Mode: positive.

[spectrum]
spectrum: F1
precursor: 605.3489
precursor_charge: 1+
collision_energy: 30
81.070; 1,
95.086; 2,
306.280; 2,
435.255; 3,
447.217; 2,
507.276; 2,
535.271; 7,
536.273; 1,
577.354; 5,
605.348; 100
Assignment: Neutral losses: CO to 577.354. Small ions: 95.086 C7H11+, 81.070 C6H9+. Formula: undetermined. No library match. Retention time: 5.7 min.

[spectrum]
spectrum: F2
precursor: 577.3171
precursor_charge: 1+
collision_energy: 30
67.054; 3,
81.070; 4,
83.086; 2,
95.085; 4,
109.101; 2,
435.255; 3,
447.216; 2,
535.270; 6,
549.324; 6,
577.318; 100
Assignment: Neutral losses: CO to 549.324, C3H6 to 535.270. Small ions: 109.101 C8H13+, 95.085 C7H11+, 83.086 C6H11+, 81.070 C6H9+, 67.054 C5H7+. Tentative formulas, best first: C30H50NaO7S+ 0.19. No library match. Retention time: 5.5 min.

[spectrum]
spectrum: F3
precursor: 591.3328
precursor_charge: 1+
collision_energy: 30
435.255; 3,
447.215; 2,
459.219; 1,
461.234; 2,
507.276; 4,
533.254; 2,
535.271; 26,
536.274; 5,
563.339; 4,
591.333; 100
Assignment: Neutral losses: CO to 563.339, C4H8 to 535.271. Tentative formulas, best first: C37H43N4O3+ 0.09. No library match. Retention time: 5.6 min.

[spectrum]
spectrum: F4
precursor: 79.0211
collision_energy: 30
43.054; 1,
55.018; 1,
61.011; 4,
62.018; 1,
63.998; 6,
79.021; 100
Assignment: [M+H]+ of C2H6OS; probably Dimethyl sulfoxide, C[S+](C)[O-] or a near isomer. (p = 0.86). Retention time: 5.4 min.
Fragment ions: 61.011 C2H5S+ | 79.021 C2H7OS+ precursor
Chance of each structure for C2H6OS [M+H]+: Dimethyl sulfoxide, C[S+](C)[O-]: 45% | something else: 55%

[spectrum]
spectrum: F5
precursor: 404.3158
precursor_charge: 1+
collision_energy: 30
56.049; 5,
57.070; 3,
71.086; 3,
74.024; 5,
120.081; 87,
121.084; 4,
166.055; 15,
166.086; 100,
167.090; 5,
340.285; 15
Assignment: [M+H]+ of C25H41NO3; probably Phe-C16:0, CCCCCCCCCCCCCCCC(=O)NC(Cc1ccccc1)C(=O)O or a near isomer. Class: Carboxylic acids and derivatives. (p = 0.81). Retention time: 5.6 min.
Fragment ions: 56.049 C3H6N+ | 74.024 C2H4NO2+ | 120.081 C8H10N+ | 166.086 C9H12NO2+ | 340.285 C20H38NO3+
Chance of each structure for C25H41NO3 [M+H]+: Phe-C16:0, CCCCCCCCCCCCCCCC(=O)NC(Cc1ccccc1)C(=O)O: 81% | something else: 19%

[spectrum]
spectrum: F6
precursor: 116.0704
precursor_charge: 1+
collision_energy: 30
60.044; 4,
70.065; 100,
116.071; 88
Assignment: C5H10NO2+; most likely C5H9NO2 as [M+H]+. No structure assigned. Class: Carboxylic acids and derivatives. (p = 0.77). Retention time: 5.4 min.
Fragment ions: 60.044 C2H6NO+ | 70.065 C4H8N+ | 116.071 C5H10NO2+ precursor
Chance of each structure for C5H9NO2 [M+H]+: Proline, O=C(O)C1CCCN1: 38% | 2-amino-3-methylbut-3-enoic acid, C=C(C)C(N)C(=O)O: 3% | something else: 59%

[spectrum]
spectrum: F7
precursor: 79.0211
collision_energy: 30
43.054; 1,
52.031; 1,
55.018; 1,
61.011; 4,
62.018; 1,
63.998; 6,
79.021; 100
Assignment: Likely Dimethyl sulfoxide, C[S+](C)[O-] (C2H6OS, [M+H]+). Class: Sulfoxides. (p = 0.84). Retention time: 5.5 min.
Fragment ions: 61.011 C2H5S+ | 79.021 C2H7OS+ precursor
Chance of each structure for C2H6OS [M+H]+: Dimethyl sulfoxide, C[S+](C)[O-]: 84% | 2-Mercaptoethanol, OCCS: 9% | something else: 7%

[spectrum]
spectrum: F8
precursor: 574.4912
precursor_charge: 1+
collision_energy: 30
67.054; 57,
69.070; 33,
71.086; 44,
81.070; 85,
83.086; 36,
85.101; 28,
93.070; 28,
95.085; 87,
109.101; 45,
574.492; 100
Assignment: Small ions: 109.101 C8H13+, 95.085 C7H11+, 93.070 C7H9+, 85.101 C6H13+, 83.086 C6H11+, 81.070 C6H9+, 71.086 C5H11+, 69.070 C5H9+, 67.054 C5H7+. Formula: undetermined. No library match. Retention time: 5.6 min.

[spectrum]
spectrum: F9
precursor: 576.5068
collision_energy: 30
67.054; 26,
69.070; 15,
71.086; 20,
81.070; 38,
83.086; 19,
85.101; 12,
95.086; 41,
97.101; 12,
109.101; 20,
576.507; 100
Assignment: Small ions: 109.101 C8H13+, 97.101 C7H13+, 95.086 C7H11+, 85.101 C6H13+, 83.086 C6H11+, 81.070 C6H9+, 71.086 C5H11+, 69.070 C5H9+, 67.054 C5H7+. Formula: undetermined. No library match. Retention time: 5.5 min.

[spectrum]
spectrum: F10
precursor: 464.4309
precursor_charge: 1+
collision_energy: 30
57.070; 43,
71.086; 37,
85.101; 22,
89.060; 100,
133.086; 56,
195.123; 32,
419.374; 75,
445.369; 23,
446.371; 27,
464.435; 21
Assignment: C26H58NO5+; most likely C26H54O5 as [M+NH4]+. No structure assigned. (p = 0.75). Retention time: 5.4 min.
Fragment ions: 57.070 C4H9+ | 71.086 C5H11+ | 85.101 C6H13+ | 195.123 C8H19O5+ | 419.374 C24H51O5+ | 464.435 C26H58NO5+ precursor
Chance of each structure for C26H54O5 [M+NH4]+: 2-[2-[2-(2-octadecoxyethoxy)ethoxy]ethoxy]ethanol, CCCCCCCCCCCCCCCCCCOCCOCCOCCOCCO: 44% | something else: 56%

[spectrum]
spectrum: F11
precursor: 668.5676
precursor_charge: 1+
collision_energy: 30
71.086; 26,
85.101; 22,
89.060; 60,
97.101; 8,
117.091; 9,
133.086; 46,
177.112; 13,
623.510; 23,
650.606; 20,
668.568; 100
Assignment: Neutral losses: C2H7N to 623.510. Small ions: 133.086 C6H13O3+, 117.091 C6H13O2+, 97.101 C7H13+, 89.060 C4H9O2+, 85.101 C6H13+, 71.086 C5H11+. Often a marker: 133.086 (polyethylene glycol unit), 89.060 (polyethylene glycol unit); isomers are possible. Formula: undetermined. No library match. Retention time: 5.5 min.

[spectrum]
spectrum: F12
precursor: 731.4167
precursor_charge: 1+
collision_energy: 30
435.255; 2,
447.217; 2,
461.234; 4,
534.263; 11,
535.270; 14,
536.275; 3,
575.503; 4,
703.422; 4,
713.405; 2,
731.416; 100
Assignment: Neutral losses: CO to 703.422. Tentative formulas, best first: C45H55N4O5+ 0.18. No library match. Retention time: 5.5 min.

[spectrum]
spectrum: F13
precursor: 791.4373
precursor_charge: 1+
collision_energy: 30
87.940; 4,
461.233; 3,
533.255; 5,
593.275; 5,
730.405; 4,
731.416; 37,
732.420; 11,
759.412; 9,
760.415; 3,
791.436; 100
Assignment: Neutral losses: CH4O to 759.412, C2H4O2 to 731.416. Formula: undetermined. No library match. Retention time: 5.4 min.

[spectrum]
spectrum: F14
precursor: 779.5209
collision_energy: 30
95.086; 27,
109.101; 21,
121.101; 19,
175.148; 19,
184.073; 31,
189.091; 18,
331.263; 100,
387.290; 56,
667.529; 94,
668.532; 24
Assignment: Small ions: 121.101 C9H13+, 109.101 C8H13+, 95.086 C7H11+. Formula: undetermined. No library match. The spectrum may be mixed. Retention time: 5.7 min.

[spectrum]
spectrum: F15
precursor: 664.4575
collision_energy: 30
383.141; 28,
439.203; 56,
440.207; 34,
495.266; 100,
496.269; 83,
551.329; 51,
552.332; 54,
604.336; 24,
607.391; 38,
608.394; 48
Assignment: C42H64O4P+; most likely C42H63O4P as [M+H]+. No structure assigned. What was isolated is the M+1 isotope of that ion. (p = 0.76). Retention time: 5.5 min.

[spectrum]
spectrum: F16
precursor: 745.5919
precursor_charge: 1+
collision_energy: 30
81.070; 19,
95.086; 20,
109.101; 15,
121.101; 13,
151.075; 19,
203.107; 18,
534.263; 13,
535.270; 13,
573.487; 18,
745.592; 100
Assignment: Tentative formulas, best first: C53H77O2+ 0.64; C41H81N2O9+ 0.15. If right, neutral C53H76O2, [M+H]+. If C53H77O2+: assigned ions: 203.107 C13H15O2+, 151.075 C9H11O2+, 121.101 C9H13+, 109.101 C8H13+, 95.086 C7H11+, 81.070 C6H9+. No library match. Retention time: 5.7 min.

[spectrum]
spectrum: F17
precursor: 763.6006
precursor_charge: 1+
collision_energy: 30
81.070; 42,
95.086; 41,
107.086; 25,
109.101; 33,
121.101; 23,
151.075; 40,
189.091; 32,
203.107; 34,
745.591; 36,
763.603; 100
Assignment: Neutral losses: H2O to 745.591. Small ions: 151.075 C9H11O2+, 121.101 C9H13+, 109.101 C8H13+, 107.086 C8H11+, 95.086 C7H11+, 81.070 C6H9+. Formula: undetermined. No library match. Retention time: 5.7 min.

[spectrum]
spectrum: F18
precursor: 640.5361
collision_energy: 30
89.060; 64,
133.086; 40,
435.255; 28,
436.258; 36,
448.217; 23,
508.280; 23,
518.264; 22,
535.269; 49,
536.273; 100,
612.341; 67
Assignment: Ion formula C34H74NO9+; adduct and structure open. This scan alone may not settle the call. The spectrum may be mixed. Retention time: 5.5 min.

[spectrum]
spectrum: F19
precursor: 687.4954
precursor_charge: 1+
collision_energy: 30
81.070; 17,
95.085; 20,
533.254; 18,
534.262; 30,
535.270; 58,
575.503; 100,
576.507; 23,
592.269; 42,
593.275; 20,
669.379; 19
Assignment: C38H72O8P+; most likely C38H71O8P as [M+H]+. No structure assigned. Retention time: 5.4 min.

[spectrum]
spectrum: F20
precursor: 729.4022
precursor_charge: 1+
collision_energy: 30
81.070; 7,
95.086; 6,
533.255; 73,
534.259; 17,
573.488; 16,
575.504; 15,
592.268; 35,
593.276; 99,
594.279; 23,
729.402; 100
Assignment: Small ions: 95.086 C7H11+, 81.070 C6H9+. Formula: undetermined. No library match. Retention time: 5.7 min.

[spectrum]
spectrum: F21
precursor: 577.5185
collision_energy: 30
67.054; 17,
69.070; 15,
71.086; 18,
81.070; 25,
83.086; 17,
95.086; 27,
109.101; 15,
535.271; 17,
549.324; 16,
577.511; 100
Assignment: Best ion formula, uncertain: C37H69O4+. (p = 0.90) The spectrum may be mixed. Retention time: 5.5 min.
Fragment ions: 67.054 C5H7+ | 69.070 C5H9+ | 71.086 C5H11+ | 81.070 C6H9+ | 83.086 C6H11+ | 95.086 C7H11+ | 109.101 C8H13+

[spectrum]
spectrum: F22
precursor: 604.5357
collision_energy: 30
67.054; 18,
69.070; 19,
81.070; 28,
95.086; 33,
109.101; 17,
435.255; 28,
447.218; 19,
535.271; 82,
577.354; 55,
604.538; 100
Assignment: Best ion formula, uncertain: C39H71O4+. What was isolated is the M+1 isotope of that ion. Retention time: 5.7 min.

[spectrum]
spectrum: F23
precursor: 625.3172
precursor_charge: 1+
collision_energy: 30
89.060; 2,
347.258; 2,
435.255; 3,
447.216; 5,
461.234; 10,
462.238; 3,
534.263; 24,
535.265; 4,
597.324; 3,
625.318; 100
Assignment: Neutral losses: CO to 597.324. Small ions: 89.060 C4H9O2+. Formula: undetermined. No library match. Retention time: 5.5 min.

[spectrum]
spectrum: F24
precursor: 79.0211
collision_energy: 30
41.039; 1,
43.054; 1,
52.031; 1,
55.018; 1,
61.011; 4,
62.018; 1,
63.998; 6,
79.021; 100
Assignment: Likely Dimethyl sulfoxide, C[S+](C)[O-] (C2H6OS, [M+H]+). Class: Sulfoxides. (p = 0.84). Retention time: 5.6 min.
Fragment ions: 61.011 C2H5S+ | 79.021 C2H7OS+ precursor
Chance of each structure for C2H6OS [M+H]+: Dimethyl sulfoxide, C[S+](C)[O-]: 84% | 2-Mercaptoethanol, OCCS: 9% | something else: 7%

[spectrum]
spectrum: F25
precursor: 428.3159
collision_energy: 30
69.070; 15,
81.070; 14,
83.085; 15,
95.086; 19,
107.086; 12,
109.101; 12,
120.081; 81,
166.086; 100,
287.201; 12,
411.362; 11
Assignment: Best ion formula, uncertain: C27H42NO3+. The call may need more than this one scan. (p = 0.77). Retention time: 5.4 min.
Fragment ions: 69.070 C5H9+ | 81.070 C6H9+ | 83.085 C6H11+ | 95.086 C7H11+ | 107.086 C8H11+ | 109.101 C8H13+ | 120.081 C8H10N+ | 166.086 C9H12NO2+ | 287.201 C19H27O2+

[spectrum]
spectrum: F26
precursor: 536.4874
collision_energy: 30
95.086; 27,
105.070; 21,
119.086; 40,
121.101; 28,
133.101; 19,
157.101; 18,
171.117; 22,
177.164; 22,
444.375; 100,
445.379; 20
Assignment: Small ions: 171.117 C13H15+, 157.101 C12H13+, 133.101 C10H13+, 121.101 C9H13+, 119.086 C9H11+, 105.070 C8H9+, 95.086 C7H11+. Formula: undetermined. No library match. The spectrum may be mixed. Retention time: 5.6 min.

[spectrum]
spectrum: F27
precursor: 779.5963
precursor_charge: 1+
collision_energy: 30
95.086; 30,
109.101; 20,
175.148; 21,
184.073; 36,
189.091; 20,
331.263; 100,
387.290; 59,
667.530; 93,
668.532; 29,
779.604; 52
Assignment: Small ions: 109.101 C8H13+, 95.086 C7H11+. Formula: undetermined. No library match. Retention time: 5.7 min.

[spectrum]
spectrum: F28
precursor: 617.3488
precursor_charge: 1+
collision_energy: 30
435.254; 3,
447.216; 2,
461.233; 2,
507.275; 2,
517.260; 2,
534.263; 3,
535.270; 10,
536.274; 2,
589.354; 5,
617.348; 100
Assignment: Neutral losses: CO to 589.354. Tentative formulas, best first: C38H49O7+ 0.09. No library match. Retention time: 5.7 min.

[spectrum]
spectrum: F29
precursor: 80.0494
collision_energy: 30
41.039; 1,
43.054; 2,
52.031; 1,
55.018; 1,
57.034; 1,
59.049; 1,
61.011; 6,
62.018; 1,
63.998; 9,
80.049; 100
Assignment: Best ion formula, uncertain: C5H6N+. Retention time: 5.4 min.

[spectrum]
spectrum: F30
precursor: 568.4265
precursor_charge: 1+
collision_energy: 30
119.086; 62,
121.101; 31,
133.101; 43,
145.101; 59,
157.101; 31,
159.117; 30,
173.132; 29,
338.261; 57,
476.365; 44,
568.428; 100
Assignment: Small ions: 173.132 C13H17+, 159.117 C12H15+, 157.101 C12H13+, 145.101 C11H13+, 133.101 C10H13+, 121.101 C9H13+, 119.086 C9H11+. Tentative formulas, best first: C38H54N3O+ 0.14. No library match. Retention time: 5.4 min.

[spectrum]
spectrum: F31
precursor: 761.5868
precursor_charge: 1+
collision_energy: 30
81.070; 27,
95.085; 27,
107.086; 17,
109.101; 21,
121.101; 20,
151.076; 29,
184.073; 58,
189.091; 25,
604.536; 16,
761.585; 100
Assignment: Best ion formula, uncertain: C42H83NO8P+. What was isolated is the M+1 isotope of that ion. (p = 0.59). Retention time: 5.7 min.

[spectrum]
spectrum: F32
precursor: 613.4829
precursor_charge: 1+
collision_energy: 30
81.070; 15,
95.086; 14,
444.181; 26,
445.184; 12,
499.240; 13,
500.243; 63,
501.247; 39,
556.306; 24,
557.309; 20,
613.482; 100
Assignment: Ion formula C39H65O5+; adduct and structure open. This scan alone may not settle the call. Some main peaks are unassigned, so the spectrum may be mixed. Retention time: 5.7 min.

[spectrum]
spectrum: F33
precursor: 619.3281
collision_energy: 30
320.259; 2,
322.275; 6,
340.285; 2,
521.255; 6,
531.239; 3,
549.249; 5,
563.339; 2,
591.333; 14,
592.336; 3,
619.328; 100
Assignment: Neutral losses: CO to 591.333. Formula: undetermined. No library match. Retention time: 5.4 min.

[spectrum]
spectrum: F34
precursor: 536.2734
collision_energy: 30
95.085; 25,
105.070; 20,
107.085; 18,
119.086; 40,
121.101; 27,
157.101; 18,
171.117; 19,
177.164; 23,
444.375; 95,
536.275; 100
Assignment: Small ions: 171.117 C13H15+, 157.101 C12H13+, 121.101 C9H13+, 119.086 C9H11+, 107.085 C8H11+, 105.070 C8H9+, 95.085 C7H11+. Formula: undetermined. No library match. The spectrum may be mixed. Retention time: 5.6 min.

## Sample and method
Sample origin: Medicago sativa (alfalfa silage)
MS platform: Thermo Orbitrap Exploris 120
Material: alfalfa silage
Treatment: no inoculation (water spray control)
Method: positive mode
This injection: sample source: CK Silage; chromatography: Reversed phase; Phenomenex Kinetex HILIC (50 x 2.1 mm, 2.6 μm)
Project: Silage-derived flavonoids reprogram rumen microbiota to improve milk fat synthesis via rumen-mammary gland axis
